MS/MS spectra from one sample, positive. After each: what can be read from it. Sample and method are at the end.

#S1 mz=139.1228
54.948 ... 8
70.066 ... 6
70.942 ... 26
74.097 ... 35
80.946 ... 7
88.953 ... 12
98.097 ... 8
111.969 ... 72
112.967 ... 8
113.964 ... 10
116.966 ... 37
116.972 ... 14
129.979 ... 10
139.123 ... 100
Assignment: Best ion formula, uncertain: C8H15N2+. Another ion of the same compound would help confirm this. Much of the strong signal is not assigned to this ion. RT = 0.1 min

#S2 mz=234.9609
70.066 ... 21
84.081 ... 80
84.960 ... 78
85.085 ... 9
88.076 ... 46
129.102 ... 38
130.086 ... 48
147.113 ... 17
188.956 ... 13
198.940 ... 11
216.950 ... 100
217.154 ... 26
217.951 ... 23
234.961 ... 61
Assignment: Neutral losses: H2O to 216.950, 2 H2O to 198.940, CH2O2 to 188.956. RT = 0.2 min

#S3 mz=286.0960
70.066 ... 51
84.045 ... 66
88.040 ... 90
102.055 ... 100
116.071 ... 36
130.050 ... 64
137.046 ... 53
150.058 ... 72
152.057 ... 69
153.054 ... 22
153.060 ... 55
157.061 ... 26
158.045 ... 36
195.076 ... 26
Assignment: Fragments with one fitting formula: 157.061 C6H9N2O3+, 137.046 C5H5N4O+, 130.050 C5H8NO3+, 116.071 C5H10NO2+, 102.055 C4H8NO2+, 88.040 C3H6NO2+, 84.045 C4H6NO+. Possible markers: 84.045 (glutamate or glutamine fragment). RT = 0.3 min

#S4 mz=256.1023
70.066 ... 7
82.066 ... 9
97.029 ... 9 C5H5O2+
101.024 ... 9 C4H5O3+
104.107 ... 62
108.045 ... 40
115.039 ... 23 C5H7O3+
125.071 ... 100
129.018 ... 11 C5H5O4+
143.034 ... 11 C6H7O4+
149.023 ... 9
189.039 ... 34 C7H9O6+ (loss of CH9NO2)
203.054 ... 8 C8H11O6+ (loss of 2 H2O + NH3)
240.086 ... 73
Assignment: The ion is C8H18NO8+. A better scan would help confirm this. Confidence 0.97. RT = 0.3 min

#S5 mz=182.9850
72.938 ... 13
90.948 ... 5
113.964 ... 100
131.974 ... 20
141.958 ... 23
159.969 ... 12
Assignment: Reads as inorganic or metal-containing ion. Confidence 0.80. RT = 0.1 min

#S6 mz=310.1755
70.066 ... 82 C4H8N+
98.060 ... 25 C5H8NO+
116.071 ... 23 C5H10NO2+
126.055 ... 24 C6H8NO2+
167.118 ... 5 C9H15N2O+
195.113 ... 15 C10H15N2O2+
213.123 ... 100 C10H17N2O3+ (loss of C5H7NO)
214.127 ... 12
310.176 ... 38 precursor
Assignment: Likely Pro-Pro-Pro, O=C(O)C1CCCN1C(=O)C1CCCN1C(=O)C1CCCN1 or a close isomer (C15H23N3O4, [M+H]+). Class: Polypeptides. Confidence 0.79. RT = 0.4 min.
Possible structures for C15H23N3O4 [M+H]+ (probability): Pro-Pro-Pro, O=C(O)C1CCCN1C(=O)C1CCCN1C(=O)C1CCCN1 0.79; other 0.21

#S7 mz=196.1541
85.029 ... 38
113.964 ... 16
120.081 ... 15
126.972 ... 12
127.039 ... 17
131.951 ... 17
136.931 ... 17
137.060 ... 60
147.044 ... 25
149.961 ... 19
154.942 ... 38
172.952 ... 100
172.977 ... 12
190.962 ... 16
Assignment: Unassigned. RT = 0.4 min

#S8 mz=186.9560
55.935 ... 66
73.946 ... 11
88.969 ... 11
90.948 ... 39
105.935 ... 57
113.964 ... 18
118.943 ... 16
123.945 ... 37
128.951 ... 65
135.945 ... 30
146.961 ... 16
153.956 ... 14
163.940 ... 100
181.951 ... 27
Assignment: Reads as inorganic or metal-containing ion. Confidence 0.80. RT = 0.1 min

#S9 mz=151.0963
68.983 ... 5
82.014 ... 9
86.993 ... 6
89.060 ... 100 C4H9O2+ (*CCOCCO)
90.063 ... 5
94.065 ... 11
100.025 ... 22
105.004 ... 8
106.065 ... 9
110.009 ... 12
122.060 ... 10
124.076 ... 5
128.019 ... 51
130.017 ... 6
Assignment: [M+H]+ of C6H14O4, probably Triethylene glycol, OCCOCCOCCO. Confidence 0.77. RT = 0.4 min.
Possible structures for C6H14O4 [M+H]+ (probability): Triethylene glycol, OCCOCCOCCO 0.77; other 0.23

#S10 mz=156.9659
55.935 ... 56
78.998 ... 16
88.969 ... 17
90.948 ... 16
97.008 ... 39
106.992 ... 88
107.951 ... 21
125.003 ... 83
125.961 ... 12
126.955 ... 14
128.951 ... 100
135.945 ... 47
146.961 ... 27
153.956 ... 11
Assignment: Reads as inorganic or metal-containing ion. Confidence 0.80. RT = 0.1 min

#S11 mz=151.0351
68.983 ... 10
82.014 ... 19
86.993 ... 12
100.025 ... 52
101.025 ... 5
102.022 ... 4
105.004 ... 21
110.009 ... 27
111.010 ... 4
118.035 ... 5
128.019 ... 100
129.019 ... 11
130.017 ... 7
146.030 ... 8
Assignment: Likely magnesium adduct ion: MgC5H7N2O2+. Confidence 0.79. RT = 0.1 min

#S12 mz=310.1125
60.045 ... 31 C2H6NO+
84.045 ... 22 C4H6NO+
97.029 ... 24 C5H5O2+
121.028 ... 90 C7H5O2+
130.050 ... 30 C5H8NO3+
134.045 ... 22 C4H8NO4+
150.055 ... 21 C8H8NO2+
154.050 ... 23 C7H8NO3+
167.034 ... 83 C8H7O4+
179.034 ... 21 C9H7O4+
196.060 ... 21 C9H10NO4+
197.044 ... 51 C9H9O5+
274.092 ... 100 C11H16NO7+ (loss of 2 H2O)
292.102 ... 44
Assignment: Tentatively N-acetylneuraminate, CC(=O)NC1C(O)CC(O)(C(=O)O)OC1C(O)C(O)CO (C11H19NO9, [M+H]+). Confidence 0.65. RT = 0.3 min.
Possible structures for C11H19NO9 [M+H]+ (probability): N-acetylneuraminate, CC(=O)NC1C(O)CC(O)(C(=O)O)OC1C(O)C(O)CO 0.65; Aceneuramic acid, CC(=O)NC(C(O)CC(=O)C(=O)O)C(O)C(O)C(O)CO 0.06; other 0.29

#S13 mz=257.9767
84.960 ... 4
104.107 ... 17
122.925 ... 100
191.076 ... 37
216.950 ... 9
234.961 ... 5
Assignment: Reads as inorganic or metal-containing ion. A better scan would help confirm this. Confidence 0.78. RT = 0.2 min

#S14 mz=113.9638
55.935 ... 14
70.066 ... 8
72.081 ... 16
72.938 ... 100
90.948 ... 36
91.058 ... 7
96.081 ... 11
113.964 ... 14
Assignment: Likely iron adduct ion: FeC2H4NO+. Confidence 0.97. RT = 0.0 min

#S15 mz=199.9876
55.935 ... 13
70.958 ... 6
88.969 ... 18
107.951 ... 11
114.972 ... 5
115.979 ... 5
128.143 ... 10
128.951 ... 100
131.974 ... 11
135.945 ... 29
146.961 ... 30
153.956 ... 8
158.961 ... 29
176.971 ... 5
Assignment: Reads as inorganic or metal-containing ion. Confidence 0.80. RT = 0.1 min

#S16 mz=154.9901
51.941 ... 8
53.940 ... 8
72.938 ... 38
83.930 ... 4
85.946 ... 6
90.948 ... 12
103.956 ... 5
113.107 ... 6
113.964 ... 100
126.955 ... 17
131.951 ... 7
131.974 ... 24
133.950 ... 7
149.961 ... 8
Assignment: Reads as inorganic or metal-containing ion. Confidence 0.80. RT = 0.2 min

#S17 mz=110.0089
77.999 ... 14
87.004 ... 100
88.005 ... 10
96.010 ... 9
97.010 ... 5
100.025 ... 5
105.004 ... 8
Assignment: Likely magnesium adduct ion: MgC3H4NO2+. Confidence 0.94. RT = 0.1 min

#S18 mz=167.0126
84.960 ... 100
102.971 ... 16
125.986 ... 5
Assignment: Reads as inorganic or metal-containing ion. Confidence 0.80. RT = 0.2 min

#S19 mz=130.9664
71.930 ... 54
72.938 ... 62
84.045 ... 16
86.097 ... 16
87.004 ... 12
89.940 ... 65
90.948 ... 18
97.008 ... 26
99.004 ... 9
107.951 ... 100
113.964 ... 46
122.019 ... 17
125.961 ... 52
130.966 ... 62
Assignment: Likely iron adduct ion: FeC2H5NO2+. Confidence 0.97. RT = 0.1 min

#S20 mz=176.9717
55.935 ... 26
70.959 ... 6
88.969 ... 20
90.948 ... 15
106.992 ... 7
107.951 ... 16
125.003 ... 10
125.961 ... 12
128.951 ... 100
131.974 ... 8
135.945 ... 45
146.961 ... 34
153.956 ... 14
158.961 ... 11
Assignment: Reads as inorganic or metal-containing ion. Confidence 0.80. RT = 0.1 min

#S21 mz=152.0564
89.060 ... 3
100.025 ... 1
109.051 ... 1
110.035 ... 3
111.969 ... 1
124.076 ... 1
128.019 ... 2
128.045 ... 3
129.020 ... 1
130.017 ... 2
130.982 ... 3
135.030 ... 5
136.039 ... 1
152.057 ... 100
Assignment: The ion is C5H6N5O+. RT = 0.4 min

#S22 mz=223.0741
56.050 ... 6 C3H6N+
88.022 ... 39 C3H6NS+
103.039 ... 4 C4H7O3+
134.027 ... 100 C4H8NO2S+ (loss of C3H7NO2)
135.030 ... 4
165.006 ... 14
223.074 ... 8 precursor
Assignment: [M+H]+ of C7H14N2O4S, probably Cystathionine, NC(CCSCC(N)C(=O)O)C(=O)O. Confidence 0.80. RT = 0.3 min.
Possible structures for C7H14N2O4S [M+H]+ (probability): Cystathionine, NC(CCSCC(N)C(=O)O)C(=O)O 0.80; other 0.20

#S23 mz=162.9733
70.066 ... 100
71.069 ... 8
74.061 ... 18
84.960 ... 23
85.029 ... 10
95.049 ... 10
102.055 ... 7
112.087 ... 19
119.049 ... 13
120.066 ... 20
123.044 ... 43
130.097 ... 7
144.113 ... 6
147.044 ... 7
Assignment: No confident match or formula. RT = 0.3 min

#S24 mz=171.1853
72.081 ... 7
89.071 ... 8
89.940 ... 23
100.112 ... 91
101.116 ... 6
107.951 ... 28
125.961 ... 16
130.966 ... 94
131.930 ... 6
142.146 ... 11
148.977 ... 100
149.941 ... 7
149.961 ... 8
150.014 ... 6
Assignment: The ion is C10H23N2+. A better scan would help confirm this. Much of the strong signal is not assigned to this ion. RT = 0.1 min

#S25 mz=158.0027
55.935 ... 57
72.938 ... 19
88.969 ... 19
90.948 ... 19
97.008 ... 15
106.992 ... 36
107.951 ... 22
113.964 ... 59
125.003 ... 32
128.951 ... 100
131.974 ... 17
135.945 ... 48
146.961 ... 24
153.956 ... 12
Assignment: Reads as inorganic or metal-containing ion. Confidence 0.80. RT = 0.2 min

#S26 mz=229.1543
58.066 ... 1 C3H8N+
60.081 ... 3 C3H10N+ protonated trimethylamine
70.066 ... 6 C4H8N+ pyrrolinium (proline/pyrrolidine immonium)
86.060 ... 2 C4H8NO+
98.060 ... 2 C5H8NO+
113.964 ... 1
114.055 ... 1 C5H8NO2+
124.076 ... 1 C7H10NO+
142.086 ... 14 C7H12NO2+ (loss of C4H9NO)
143.089 ... 1
170.081 ... 1 C8H12NO3+ (loss of C3H9N)
182.081 ... 1
194.081 ... 1
229.154 ... 100 precursor
Assignment: [M]+ of C11H21N2O3, probably Tmap, CC(C(=O)N1CCCC1C(=O)[O-])[N+](C)(C)C. Confidence 0.79. RT = 0.4 min.
Possible structures for C11H20N2O3 [M]+ (probability): Tmap, CC(C(=O)N1CCCC1C(=O)[O-])[N+](C)(C)C 0.79; other 0.21

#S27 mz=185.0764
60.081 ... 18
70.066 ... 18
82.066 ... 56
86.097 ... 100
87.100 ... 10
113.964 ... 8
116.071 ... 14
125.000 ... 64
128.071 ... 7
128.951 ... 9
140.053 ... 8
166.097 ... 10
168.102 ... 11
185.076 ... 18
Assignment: [M]+ of C5H15NO4P, probably Phosphocholine, C[N+](C)(C)CCOP(=O)([O-])O. The selected precursor is its M+1 isotope peak. Confidence 0.89. RT = 0.3 min

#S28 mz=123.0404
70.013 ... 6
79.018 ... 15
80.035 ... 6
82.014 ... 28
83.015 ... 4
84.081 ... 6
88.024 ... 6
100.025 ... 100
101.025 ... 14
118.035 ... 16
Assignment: Likely magnesium adduct ion: MgC4H7N2O+. Confidence 0.60. RT = 0.2 min

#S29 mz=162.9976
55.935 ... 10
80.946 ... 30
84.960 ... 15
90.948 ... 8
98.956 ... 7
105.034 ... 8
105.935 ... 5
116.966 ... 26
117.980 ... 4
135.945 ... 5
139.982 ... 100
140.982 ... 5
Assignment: Reads as inorganic or metal-containing ion. Confidence 0.80. RT = 0.1 min

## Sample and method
Species: Homo sapiens
Instrument: Q Exactive
Study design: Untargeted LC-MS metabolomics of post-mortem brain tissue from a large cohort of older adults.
This injection: material: brain tissue
Study: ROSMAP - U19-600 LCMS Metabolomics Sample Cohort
